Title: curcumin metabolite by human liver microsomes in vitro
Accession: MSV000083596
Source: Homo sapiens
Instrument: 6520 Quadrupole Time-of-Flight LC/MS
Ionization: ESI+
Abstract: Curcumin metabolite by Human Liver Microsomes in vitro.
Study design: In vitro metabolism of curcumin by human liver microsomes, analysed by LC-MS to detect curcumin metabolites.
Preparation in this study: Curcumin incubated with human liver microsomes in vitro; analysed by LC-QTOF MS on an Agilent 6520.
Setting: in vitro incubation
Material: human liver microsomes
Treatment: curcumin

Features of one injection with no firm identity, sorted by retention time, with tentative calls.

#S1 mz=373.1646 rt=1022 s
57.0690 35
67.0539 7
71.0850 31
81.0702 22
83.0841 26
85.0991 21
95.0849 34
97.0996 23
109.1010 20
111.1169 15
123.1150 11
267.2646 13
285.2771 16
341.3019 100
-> Fragments with one fitting formula: 111.1169 C8H15+, 109.1010 C8H13+, 95.0849 C7H11+, 81.0702 C6H9+, 71.0850 C5H11+, 67.0539 C5H7+, 57.0690 C4H9+.

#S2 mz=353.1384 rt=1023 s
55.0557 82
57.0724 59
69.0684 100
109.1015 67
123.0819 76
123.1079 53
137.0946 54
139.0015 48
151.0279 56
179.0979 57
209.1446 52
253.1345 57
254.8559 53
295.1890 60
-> Tentative composition C21H21O5+. Some main peaks are unassigned, so the spectrum may be mixed.

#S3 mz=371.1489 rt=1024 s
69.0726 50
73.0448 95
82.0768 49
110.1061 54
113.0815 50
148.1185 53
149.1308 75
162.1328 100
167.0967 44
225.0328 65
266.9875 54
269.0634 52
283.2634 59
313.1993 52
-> Fragments with one fitting formula: 113.0815 C4H9N4+.

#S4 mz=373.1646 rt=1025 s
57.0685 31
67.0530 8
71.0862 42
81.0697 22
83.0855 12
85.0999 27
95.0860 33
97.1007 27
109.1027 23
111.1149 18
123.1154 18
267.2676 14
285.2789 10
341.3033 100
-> Fragments with one fitting formula: 97.1007 C7H13+, 95.0860 C7H11+, 83.0855 C6H11+, 81.0697 C6H9+, 71.0862 C5H11+.

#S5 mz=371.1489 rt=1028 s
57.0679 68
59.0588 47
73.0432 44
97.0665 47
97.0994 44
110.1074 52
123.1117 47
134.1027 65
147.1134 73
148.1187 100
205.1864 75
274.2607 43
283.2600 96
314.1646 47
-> No annotation.

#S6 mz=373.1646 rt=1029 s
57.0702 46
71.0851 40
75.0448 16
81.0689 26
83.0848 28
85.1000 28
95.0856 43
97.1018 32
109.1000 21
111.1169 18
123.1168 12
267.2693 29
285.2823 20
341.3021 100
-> Fragments with one fitting formula: 123.1168 C9H15+, 111.1169 C8H15+, 97.1018 C7H13+, 95.0856 C7H11+, 85.1000 C6H13+, 83.0848 C6H11+, 81.0689 C6H9+, 75.0448 C3H7O2+, 71.0851 C5H11+, 57.0702 C4H9+.

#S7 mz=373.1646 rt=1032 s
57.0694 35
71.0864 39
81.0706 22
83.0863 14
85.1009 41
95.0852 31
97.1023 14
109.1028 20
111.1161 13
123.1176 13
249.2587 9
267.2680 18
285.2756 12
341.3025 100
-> Fragments with one fitting formula: 111.1161 C8H15+, 95.0852 C7H11+, 85.1009 C6H13+, 83.0863 C6H11+, 81.0706 C6H9+, 57.0694 C4H9+.

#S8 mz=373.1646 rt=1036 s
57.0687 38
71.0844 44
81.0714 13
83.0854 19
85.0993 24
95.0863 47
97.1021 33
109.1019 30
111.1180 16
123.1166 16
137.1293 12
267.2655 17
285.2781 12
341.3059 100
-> Fragments with one fitting formula: 123.1166 C9H15+, 109.1019 C8H13+, 83.0854 C6H11+, 71.0844 C5H11+.

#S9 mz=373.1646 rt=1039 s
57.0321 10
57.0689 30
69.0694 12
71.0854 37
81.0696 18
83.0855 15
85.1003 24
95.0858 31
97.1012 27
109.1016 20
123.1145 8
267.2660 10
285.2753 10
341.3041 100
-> Fragments with one fitting formula: 109.1016 C8H13+, 97.1012 C7H13+, 95.0858 C7H11+, 85.1003 C6H13+, 83.0855 C6H11+, 81.0696 C6H9+, 71.0854 C5H11+, 69.0694 C5H9+, 57.0689 C4H9+.

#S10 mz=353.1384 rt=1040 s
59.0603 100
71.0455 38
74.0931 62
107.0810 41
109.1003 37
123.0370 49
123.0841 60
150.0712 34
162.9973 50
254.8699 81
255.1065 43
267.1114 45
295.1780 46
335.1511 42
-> Fragments with one fitting formula: 109.1003 C8H13+, 107.0810 C3H11N2O2+, 59.0603 C2H7N2+.

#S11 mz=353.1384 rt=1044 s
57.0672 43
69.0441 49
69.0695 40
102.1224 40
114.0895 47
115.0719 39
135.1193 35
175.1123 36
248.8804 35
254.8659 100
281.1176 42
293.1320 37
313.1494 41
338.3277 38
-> Tentative composition C21H21O5+. Some main peaks are unassigned, so the spectrum may be mixed.

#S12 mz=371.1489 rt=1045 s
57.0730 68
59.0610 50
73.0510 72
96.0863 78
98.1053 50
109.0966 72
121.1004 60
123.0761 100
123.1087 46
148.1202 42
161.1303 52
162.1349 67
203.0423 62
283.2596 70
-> Fragments with one fitting formula: 121.1004 C9H13+, 59.0610 C2H7N2+.

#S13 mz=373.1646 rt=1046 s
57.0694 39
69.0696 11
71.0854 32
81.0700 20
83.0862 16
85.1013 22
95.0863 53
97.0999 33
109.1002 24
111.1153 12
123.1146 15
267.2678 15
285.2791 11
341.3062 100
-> Fragments with one fitting formula: 109.1002 C8H13+, 97.0999 C7H13+, 85.1013 C6H13+, 83.0862 C6H11+, 81.0700 C6H9+, 71.0854 C5H11+, 69.0696 C5H9+, 57.0694 C4H9+.

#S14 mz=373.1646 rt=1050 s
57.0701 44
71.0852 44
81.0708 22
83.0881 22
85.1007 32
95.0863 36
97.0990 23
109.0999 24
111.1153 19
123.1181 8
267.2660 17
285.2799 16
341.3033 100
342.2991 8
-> Fragments with one fitting formula: 85.1007 C6H13+, 71.0852 C5H11+, 57.0701 C4H9+.

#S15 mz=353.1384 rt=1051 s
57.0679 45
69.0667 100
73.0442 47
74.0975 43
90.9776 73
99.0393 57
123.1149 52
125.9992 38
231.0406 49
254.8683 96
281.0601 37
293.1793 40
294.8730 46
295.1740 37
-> Not annotated.
